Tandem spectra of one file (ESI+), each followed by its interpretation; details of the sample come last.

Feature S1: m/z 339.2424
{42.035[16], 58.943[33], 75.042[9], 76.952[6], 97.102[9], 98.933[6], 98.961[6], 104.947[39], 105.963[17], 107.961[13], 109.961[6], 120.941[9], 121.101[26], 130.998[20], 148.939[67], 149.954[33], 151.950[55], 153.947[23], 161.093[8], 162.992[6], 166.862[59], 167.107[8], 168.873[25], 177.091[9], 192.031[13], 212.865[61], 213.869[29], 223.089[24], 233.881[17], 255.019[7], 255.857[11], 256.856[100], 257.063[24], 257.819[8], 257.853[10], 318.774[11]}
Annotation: By mass alone: 121.101 C9H13+, 97.102 C7H13+, 42.035 C2H4N+. RT 572 s.

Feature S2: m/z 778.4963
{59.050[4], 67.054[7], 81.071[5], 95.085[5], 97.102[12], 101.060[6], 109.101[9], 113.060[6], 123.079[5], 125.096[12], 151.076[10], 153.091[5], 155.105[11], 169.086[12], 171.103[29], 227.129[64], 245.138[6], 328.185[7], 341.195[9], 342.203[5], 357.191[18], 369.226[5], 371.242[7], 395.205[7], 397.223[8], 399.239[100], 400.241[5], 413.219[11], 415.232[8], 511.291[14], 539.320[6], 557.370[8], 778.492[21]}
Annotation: By mass alone: 109.101 C8H13+, 101.060 C5H9O2+, 97.102 C7H13+, 81.071 C6H9+, 67.054 C5H7+. RT 461 s.

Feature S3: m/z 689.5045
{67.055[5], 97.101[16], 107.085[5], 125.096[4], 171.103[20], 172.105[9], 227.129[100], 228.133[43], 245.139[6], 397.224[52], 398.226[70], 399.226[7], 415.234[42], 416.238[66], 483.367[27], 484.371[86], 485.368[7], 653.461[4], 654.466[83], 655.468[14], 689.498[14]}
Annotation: Losses from the precursor: H2O + NH3 to 654.466. By mass alone: 171.103 C9H15O3+, 97.101 C7H13+. RT 497 s.

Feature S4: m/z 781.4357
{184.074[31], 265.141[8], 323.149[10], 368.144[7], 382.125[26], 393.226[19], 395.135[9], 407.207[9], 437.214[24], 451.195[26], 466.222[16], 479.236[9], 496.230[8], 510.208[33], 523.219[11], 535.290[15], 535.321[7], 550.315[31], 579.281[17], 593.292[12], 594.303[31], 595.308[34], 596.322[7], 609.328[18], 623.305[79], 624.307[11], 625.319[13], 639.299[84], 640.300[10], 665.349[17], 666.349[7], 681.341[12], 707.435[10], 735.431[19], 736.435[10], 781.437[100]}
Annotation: Losses from the precursor: CH2O2 to 735.431, C2H2O3 to 707.435. RT 451 s.

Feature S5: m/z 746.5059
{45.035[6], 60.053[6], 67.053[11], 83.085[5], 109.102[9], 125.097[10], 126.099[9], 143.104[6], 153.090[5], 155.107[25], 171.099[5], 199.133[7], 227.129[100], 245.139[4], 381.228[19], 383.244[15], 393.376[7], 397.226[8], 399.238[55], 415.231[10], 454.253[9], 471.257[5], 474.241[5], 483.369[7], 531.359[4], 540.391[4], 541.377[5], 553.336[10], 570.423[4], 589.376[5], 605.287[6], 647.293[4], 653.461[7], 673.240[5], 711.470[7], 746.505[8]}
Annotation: C39H72NO12+; most likely C39H68O12 as [M+NH4]+. No structure assigned. A better scan would help confirm this. Confidence 0.84. RT 492 s.
Peaks: 83.085 = C6H11+; 109.102 = C8H13+; 125.097 = C8H13O+; 153.090 = C9H13O2+; 155.107 = C9H15O2+; 199.133 = C11H19O3+; 227.129 = C12H19O4+; 245.139 = C12H21O5+; 381.228 = C21H33O6+; 383.244 = C21H35O6+; 393.376 = C26H49O2+; 399.238 = C21H35O7+; 415.231 = C21H35O8+; 471.257 = C24H39O9+; 483.369 = C28H51O6+; 540.391 = C30H54NO7+; 541.377 = C30H53O8+; 570.423 = C28H60NO10+ (loss of C11H12O2); 653.461 = C37H65O9+ (loss of C2H7NO3); 711.470 = C39H67O11+ (loss of H2O + NH3); 746.505 = C39H72NO12+ (precursor)

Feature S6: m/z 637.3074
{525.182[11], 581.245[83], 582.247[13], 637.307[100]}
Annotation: Tentatively CC(C)(C)c1ccc(OP2(=O)OCC3(CO2)COP(=O)(Oc2ccc(C(C)(C)C)cc2C(C)(C)C)OC3)c(C(C)(C)C)c1 (C33H50O8P2, [M+H]+). A better scan would help confirm this. Confidence 0.58. RT 455 s.
Peaks: 525.182 = C25H35O8P2+ (loss of C8H16); 581.245 = C29H43O8P2+ (loss of C4H8); 637.307 = C33H51O8P2+ (precursor)
Chance of each structure for C33H50O8P2 [M+H]+: CC(C)(C)c1ccc(OP2(=O)OCC3(CO2)COP(=O)(Oc2ccc(C(C)(C)C)cc2C(C)(C)C)OC3)c(C(C)(C)C)c1 58%; none of these 42%

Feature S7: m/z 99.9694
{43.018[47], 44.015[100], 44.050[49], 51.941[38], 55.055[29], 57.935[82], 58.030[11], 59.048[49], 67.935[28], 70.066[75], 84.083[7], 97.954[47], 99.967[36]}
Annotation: Unassigned. RT 574 s.

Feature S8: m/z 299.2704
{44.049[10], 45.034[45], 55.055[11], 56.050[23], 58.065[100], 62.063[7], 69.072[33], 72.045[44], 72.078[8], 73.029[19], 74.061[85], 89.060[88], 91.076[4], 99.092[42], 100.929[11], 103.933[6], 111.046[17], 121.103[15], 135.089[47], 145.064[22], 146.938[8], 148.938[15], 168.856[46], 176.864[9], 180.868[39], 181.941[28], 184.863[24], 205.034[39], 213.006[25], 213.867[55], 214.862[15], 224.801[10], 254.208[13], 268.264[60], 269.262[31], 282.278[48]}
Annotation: Ion formula probably C17H35N2O2+. RT 573 s.

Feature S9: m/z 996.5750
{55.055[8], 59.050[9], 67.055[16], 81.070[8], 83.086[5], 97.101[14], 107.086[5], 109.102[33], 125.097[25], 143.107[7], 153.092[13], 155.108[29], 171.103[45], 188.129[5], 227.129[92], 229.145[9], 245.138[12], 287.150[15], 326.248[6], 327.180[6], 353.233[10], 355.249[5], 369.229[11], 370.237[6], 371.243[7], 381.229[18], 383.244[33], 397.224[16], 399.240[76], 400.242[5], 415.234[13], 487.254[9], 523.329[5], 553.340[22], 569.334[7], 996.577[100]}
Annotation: By mass alone: 155.108 C9H15O2+, 125.097 C8H13O+, 109.102 C8H13+, 107.086 C8H11+, 97.101 C7H13+, 83.086 C6H11+, 81.070 C6H9+, 67.055 C5H7+, 59.050 C3H7O+, 55.055 C4H7+. RT 502 s.

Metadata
Preparation in this study: Apple peel and flesh extracted together with methanol; reverse-phase C18 LC, Agilent 6545 Q-TOF, positive ESI, iterative data-dependent MS/MS at 20 and 40 eV collision energy.
Study design: Pooled quality control sample made from 199 apple fruit samples was analysed by data-dependent iterative MS/MS to support metabolite annotation. Runs differ only in collision energy (20 eV or 40 eV) with five injections each.
Run type: pooled QC
Method: positive ESI, C18, iterative data-dependent MS/MS, collision energy 20 eV
Title: Apple Fruit Methanolic Extraction of Metabolites - Data Dependent LC-MSMS
MassIVE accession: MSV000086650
